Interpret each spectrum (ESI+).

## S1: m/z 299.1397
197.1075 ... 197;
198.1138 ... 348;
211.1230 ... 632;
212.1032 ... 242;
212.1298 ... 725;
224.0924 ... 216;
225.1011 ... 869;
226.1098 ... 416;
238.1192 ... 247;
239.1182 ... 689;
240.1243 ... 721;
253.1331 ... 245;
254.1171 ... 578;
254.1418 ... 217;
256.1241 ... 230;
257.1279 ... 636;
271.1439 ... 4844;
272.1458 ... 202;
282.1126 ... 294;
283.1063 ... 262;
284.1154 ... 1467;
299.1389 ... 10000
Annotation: Mass differences fit CO to 271.1439, C2H2O to 257.1279, CH3NO to 254.1171, C2H4O2 to 239.1182. Tentative formulas, best first: C17H19N2O3+ 0.98. Top candidate: [M+H]+ of C17H18N2O3. Under C17H19N2O3+: fragment formulas: 271.1439 C16H19N2O2+, 257.1279 C15H17N2O2+, 254.1171 C16H16NO2+, 239.1182 C15H15N2O+, 225.1011 C14H13N2O+, 211.1230 C14H15N2+.

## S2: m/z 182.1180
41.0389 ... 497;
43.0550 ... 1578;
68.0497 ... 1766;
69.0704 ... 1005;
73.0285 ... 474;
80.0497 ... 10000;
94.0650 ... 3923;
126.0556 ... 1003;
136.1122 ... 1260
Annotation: Mass differences fit CH2O2 to 136.1122, C4H8 to 126.0556. Tentatively 4-methyl-2-(1h-pyrrol-1-yl)pentanoic acid, CC(C)CC(C(=O)O)n1cccc1 (C10H15NO2, [M+H]+). Estimated probability 0.70.
Ranked candidates for C10H15NO2 [M+H]+: 0.70 4-methyl-2-(1h-pyrrol-1-yl)pentanoic acid, CC(C)CC(C(=O)O)n1cccc1 | 0.03 3-methyl-2-(pyrrol-1-ylmethyl)butanoic acid, CC(C)C(Cn1cccc1)C(=O)O | 0.27 none of these

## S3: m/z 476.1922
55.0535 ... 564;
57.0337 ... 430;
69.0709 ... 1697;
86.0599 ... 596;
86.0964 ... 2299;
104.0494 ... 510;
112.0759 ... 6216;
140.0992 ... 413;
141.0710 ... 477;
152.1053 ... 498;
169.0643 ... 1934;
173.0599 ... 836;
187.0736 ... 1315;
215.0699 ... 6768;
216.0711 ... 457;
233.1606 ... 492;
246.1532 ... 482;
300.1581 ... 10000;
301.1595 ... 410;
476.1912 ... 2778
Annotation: Mass differences fit C6H8O6 to 300.1581. C24H30NO9+; most likely C24H29NO9 as [M+H]+. No structure assigned. Estimated probability 0.83.

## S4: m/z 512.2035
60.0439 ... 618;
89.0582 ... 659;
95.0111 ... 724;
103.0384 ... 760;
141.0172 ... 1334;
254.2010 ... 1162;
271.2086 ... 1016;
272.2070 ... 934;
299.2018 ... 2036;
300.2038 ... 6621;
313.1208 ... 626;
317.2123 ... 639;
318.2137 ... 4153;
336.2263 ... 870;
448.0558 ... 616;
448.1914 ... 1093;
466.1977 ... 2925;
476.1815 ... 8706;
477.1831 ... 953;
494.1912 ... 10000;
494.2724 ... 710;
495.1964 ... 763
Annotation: Mass differences fit H2O to 494.1912, 2 H2O to 476.1815, CH2O2 to 466.1977. Small ions: 103.0384 C4H7O3+, 60.0439 C2H6NO+.

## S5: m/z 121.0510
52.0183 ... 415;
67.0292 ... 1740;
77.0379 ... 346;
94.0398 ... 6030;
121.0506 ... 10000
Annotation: Mass differences fit HCN to 94.0398. [M+H]+ of C5H4N4, probably Purine, c1ncc2nc[nH]c2n1. Estimated probability 0.86.
Ranked candidates for C5H4N4 [M+H]+: 0.86 Purine, c1ncc2nc[nH]c2n1 | 0.14 none of these

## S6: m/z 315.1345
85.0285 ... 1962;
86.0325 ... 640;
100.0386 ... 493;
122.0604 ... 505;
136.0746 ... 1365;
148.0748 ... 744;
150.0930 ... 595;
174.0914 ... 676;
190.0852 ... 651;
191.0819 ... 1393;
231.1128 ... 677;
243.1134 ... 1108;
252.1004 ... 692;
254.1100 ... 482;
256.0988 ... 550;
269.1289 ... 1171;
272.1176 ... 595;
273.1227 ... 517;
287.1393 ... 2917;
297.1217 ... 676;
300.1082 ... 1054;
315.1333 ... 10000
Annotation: Mass differences fit CO to 287.1393, C2H2O to 273.1227, CH2O2 to 269.1289. C17H19N2O4+; most likely C17H18N2O4 as [M+H]+. No structure assigned. Estimated probability 0.74.

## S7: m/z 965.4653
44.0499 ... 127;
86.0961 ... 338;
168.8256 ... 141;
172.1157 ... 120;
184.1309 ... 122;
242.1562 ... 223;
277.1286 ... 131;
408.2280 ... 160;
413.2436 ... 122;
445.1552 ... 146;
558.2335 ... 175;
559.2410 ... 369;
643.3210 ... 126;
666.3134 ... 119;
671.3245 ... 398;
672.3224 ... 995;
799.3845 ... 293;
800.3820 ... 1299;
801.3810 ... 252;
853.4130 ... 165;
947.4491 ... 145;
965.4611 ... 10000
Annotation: Small ions: 86.0961 C5H12N+, 44.0499 C2H6N+.

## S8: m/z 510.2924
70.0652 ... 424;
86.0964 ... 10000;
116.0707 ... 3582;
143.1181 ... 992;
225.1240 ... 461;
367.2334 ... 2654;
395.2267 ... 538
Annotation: C24H40N5O7+; most likely C24H39N5O7 as [M+H]+. No structure assigned. Estimated probability 0.83.

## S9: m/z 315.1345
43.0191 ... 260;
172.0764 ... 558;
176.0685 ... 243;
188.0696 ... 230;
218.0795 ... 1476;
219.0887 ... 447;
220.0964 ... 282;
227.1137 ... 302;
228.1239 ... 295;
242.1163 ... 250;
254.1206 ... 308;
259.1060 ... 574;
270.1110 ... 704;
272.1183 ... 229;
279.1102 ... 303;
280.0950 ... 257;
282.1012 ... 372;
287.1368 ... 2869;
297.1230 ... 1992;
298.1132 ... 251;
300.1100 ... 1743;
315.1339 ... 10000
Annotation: Mass differences fit H2O to 297.1230, CH3NO to 270.1110. Ion formula probably C17H19N2O4+.

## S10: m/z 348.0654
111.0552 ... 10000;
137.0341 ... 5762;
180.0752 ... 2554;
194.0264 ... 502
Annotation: Tentatively 5'-Hydroxypiroxicam, CN1C(C(=O)Nc2ccc(O)cn2)=C(O)c2ccccc2S1(=O)=O (C15H13N3O5S, [M+H]+). Likely class: Benzothiazines. Estimated probability 0.55.
Ranked candidates for C15H13N3O5S [M+H]+: 0.55 5'-Hydroxypiroxicam, CN1C(C(=O)Nc2ccc(O)cn2)=C(O)c2ccccc2S1(=O)=O | 0.19 CN1C(C(=O)Nc2ncccc2O)=C(O)c2ccccc2S1(=O)=O | 0.06 CN1C(C(=O)N=c2ccccn2O)=C(O)c2ccccc2S1(=O)=O | 0.04 CN1C(C(=O)Nc2cc(=O)cc[nH]2)=C(O)c2ccccc2S1(=O)=O | 0.16 none of these

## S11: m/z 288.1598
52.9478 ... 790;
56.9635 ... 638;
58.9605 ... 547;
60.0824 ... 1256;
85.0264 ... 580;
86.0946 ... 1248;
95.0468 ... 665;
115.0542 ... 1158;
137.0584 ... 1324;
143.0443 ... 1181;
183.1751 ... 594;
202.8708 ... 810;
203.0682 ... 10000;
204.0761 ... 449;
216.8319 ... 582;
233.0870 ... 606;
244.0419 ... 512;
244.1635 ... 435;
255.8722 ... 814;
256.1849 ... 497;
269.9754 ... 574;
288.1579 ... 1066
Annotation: Ion formula probably C17H22NO3+. Some main peaks are unassigned, so the spectrum may be mixed.

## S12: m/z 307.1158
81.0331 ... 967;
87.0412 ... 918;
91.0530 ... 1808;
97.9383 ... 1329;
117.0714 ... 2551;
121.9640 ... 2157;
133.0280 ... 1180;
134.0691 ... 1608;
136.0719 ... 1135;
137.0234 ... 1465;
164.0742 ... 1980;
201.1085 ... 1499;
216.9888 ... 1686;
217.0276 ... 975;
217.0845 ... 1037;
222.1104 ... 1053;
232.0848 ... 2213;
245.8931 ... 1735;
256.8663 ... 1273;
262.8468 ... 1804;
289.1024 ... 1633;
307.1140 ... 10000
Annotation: Small ions: 81.0331 C5H5O+.

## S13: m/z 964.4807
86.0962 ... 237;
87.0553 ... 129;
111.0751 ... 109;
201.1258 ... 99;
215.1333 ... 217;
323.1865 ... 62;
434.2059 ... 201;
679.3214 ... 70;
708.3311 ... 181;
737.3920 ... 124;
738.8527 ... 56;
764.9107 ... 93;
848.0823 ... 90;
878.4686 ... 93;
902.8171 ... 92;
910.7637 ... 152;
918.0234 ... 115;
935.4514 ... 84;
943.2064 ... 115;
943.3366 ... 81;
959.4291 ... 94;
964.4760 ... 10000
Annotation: Small ions: 87.0553 C3H7N2O+, 86.0962 C5H12N+.

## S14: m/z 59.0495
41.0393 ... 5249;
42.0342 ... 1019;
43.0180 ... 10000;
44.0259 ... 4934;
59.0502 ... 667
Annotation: Mass differences fit H2O to 41.0393. Fragment formulas: 43.0180 C2H3O+, 41.0393 C3H5+. Ion formula probably C3H7O+. Estimated probability 0.50.
Ranked candidates for C3H6O [M+H]+: 0.17 Propanal, CCC=O | 0.83 none of these

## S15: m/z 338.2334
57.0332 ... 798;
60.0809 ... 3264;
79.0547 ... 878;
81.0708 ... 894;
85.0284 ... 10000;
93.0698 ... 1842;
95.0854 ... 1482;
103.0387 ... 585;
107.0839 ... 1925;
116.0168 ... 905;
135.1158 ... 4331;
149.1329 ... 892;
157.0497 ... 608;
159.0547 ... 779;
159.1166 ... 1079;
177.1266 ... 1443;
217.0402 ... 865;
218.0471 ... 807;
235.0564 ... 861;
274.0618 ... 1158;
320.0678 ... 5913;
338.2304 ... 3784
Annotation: Fragments: 135.1158 C10H15+, 85.0284 C4H5O2+, 60.0809 C3H10N+. C19H32NO4+; most likely C19H31NO4 as [M+H]+. No structure assigned. Estimated probability 0.75.

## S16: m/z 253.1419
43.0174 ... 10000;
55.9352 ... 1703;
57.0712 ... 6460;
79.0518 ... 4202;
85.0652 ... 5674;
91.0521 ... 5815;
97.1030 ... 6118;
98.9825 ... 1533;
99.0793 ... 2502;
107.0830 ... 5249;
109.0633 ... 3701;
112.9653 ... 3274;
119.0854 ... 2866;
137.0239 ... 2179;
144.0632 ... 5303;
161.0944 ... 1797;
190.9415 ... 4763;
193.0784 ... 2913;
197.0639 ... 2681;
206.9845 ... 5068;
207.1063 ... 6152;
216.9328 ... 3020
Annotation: Mass differences fit C6H10O4 to 107.0830. Small ions: 119.0854 C9H11+, 43.0174 C2H3O+.

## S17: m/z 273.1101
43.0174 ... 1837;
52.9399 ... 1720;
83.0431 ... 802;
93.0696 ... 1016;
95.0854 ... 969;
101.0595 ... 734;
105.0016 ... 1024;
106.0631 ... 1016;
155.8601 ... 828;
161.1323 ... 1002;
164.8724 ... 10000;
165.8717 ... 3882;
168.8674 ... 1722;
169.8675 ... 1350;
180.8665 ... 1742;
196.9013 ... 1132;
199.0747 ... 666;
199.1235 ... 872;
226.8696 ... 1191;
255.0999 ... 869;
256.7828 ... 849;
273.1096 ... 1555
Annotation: Small ions: 161.1323 C12H17+, 101.0595 C5H9O2+, 95.0854 C7H11+, 93.0696 C7H9+, 43.0174 C2H3O+.

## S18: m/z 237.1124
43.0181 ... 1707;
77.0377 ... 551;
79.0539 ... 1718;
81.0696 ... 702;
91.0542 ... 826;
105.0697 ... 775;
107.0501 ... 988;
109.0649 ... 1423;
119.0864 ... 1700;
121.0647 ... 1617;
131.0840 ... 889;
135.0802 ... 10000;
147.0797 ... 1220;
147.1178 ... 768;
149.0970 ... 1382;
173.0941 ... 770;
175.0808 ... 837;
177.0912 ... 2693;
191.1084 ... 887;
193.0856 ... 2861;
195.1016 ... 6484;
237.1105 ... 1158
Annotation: Mass differences fit C2H2O to 195.1016, C2H4O2 to 177.0912. Ion formula probably C13H17O4+. The call may need more than this one scan. Estimated probability 0.80.

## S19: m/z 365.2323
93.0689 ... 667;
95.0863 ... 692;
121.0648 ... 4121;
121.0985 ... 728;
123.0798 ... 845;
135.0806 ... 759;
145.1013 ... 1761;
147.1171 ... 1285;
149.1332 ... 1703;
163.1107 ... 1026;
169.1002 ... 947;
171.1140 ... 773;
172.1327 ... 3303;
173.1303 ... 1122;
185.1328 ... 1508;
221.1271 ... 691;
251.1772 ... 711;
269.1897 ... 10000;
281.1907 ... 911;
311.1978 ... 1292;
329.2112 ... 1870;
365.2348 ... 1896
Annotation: Mass differences fit 2 H2O to 329.2112. Main product ions: 329.2112 C21H29O3+, 269.1897 C19H25O+, 185.1328 C14H17+, 149.1332 C11H17+, 145.1013 C11H13+, 121.0648 C8H9O+. Ion formula probably C21H33O5+. Estimated probability 0.68.
Ranked candidates for C21H32O5 [M+H]+: 0.48 20alpha-Dihydrocortisol, CC12CCC(=O)C=C1CCC1C2C(O)CC2(C)C1CCC2(O)C(O)CO | 0.04 CC12C(=CC(=O)CC1O)CCC1C2CCC2(C)C1CCC2(O)C(O)CO | 0.48 none of these

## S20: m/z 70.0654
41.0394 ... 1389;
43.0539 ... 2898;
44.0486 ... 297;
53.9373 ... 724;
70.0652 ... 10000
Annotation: Mass differences fit HCN to 43.0539. C4H8N+; most likely C4H7N as [M+H]+. No structure assigned. Estimated probability 0.80.
Ranked candidates for C4H7N [M+H]+: 0.13 Butyronitrile, CCCC#N | 0.04 Isobutyronitrile, CC(C)C#N | 0.83 none of these

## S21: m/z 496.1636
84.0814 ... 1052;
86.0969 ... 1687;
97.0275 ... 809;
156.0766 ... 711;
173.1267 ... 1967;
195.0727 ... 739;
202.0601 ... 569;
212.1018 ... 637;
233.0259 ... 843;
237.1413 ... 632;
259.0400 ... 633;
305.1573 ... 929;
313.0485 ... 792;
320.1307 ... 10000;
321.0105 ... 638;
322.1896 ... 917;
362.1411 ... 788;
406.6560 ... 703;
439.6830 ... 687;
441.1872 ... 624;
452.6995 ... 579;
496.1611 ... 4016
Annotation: Mass differences fit C6H8O6 to 320.1307. Small ions: 156.0766 C6H10N3O2+.

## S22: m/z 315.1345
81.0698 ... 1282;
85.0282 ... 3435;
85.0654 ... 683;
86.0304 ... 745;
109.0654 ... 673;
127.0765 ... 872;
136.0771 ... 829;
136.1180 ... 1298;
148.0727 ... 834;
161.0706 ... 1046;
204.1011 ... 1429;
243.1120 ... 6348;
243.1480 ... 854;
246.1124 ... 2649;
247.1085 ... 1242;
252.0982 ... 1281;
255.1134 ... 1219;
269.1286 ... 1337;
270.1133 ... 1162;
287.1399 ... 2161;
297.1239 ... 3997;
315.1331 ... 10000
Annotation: Mass differences fit H2O to 297.1239, CH3NO to 270.1133, CH2O2 to 269.1286, C2H4O2 to 255.1134. Ion formula probably C17H19N2O4+. The call may need more than this one scan. Estimated probability 0.77.
Ranked candidates for C17H18N2O4 [M+H]+: 0.13 C=CC1=C(C)C(=O)NC1=Cc1[nH]c(C=O)c(CCC(=O)O)c1C | 0.06 C=CC1=C(C)C(=Cc2[nH]c(C=O)c(CCC(=O)O)c2C)NC1=O | 0.81 none of these

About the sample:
Species: Homo sapiens
MS platform: 6545 Q-TOF LC/MS
Sample: dose: 15 uL injection
Title: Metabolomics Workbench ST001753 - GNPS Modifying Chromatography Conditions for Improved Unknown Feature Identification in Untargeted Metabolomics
